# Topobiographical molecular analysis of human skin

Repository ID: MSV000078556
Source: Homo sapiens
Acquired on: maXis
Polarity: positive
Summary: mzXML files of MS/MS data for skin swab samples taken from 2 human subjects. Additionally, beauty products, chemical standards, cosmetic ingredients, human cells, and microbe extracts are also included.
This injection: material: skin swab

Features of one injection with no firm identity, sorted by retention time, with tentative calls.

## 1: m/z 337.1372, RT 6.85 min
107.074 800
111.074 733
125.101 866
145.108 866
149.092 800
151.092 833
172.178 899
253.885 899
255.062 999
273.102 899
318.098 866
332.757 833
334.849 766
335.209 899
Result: Ion formula probably C19H22NaO4+. This ion alone may not settle the call.

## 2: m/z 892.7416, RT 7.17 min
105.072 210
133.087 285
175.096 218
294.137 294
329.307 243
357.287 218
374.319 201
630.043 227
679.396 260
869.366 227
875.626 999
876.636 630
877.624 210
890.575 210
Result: Ion formula probably C57H98NO6+.

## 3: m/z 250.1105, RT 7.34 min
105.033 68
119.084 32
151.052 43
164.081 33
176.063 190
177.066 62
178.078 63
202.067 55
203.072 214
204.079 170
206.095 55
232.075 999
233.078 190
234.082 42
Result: Likely calcium adduct ion: CaC12H20NO2+.

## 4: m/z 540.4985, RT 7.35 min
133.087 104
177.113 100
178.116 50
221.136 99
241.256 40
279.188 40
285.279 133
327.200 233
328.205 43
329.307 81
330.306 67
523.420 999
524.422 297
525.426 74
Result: Ion formula probably C33H66NO4+. Much of the strong signal is not assigned to this ion.

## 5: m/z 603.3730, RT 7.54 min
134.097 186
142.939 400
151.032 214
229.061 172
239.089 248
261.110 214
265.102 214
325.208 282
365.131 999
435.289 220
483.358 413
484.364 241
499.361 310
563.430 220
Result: Ion formula probably C28H59O11S+. This ion alone may not settle the call.

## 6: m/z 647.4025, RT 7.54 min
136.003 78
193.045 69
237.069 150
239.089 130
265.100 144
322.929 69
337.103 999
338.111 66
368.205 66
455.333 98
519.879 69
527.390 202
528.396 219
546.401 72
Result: Ion formula probably C30H63O12S+. This ion alone may not settle the call.

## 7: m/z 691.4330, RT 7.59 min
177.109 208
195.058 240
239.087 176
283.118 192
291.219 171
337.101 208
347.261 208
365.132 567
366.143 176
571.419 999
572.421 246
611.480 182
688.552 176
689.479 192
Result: Ion formula probably C34H68KO11+. This ion alone may not settle the call.

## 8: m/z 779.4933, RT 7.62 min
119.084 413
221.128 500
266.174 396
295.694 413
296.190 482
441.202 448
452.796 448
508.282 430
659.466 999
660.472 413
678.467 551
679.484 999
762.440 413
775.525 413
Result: Ion formula probably C38H76KO13+. This ion alone may not settle the call.

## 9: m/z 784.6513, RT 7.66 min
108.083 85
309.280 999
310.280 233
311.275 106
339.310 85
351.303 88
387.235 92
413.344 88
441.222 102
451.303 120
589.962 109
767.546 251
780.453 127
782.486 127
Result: Ion formula probably C49H86NO6+.

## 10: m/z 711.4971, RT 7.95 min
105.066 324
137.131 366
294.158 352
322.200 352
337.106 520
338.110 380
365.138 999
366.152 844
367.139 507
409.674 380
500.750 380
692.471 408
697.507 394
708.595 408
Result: Ion formula probably C38H73NaO8P+. This ion alone may not settle the call.

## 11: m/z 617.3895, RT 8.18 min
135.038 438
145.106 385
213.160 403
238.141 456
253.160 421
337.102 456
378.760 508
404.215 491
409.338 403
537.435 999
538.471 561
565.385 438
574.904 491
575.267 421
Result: Mass differences fit SO3 to 537.435. Ion formula probably C29H61O11S+. This ion alone may not settle the call.

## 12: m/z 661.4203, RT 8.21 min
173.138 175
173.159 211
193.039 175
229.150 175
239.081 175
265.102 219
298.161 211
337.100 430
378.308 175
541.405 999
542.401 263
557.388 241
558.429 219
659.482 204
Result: Ion formula probably C31H65O12S+. This ion alone may not settle the call.

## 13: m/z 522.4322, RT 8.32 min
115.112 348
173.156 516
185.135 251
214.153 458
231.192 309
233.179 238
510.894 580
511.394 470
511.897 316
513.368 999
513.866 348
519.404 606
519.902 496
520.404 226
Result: Ion formula probably C28H60NO7+. A better scan would help confirm this.

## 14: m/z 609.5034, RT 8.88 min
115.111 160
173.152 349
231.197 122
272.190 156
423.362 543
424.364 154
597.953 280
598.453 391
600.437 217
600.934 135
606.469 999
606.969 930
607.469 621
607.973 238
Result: Ion formula probably C32H69N2O8+. This ion alone may not settle the call.
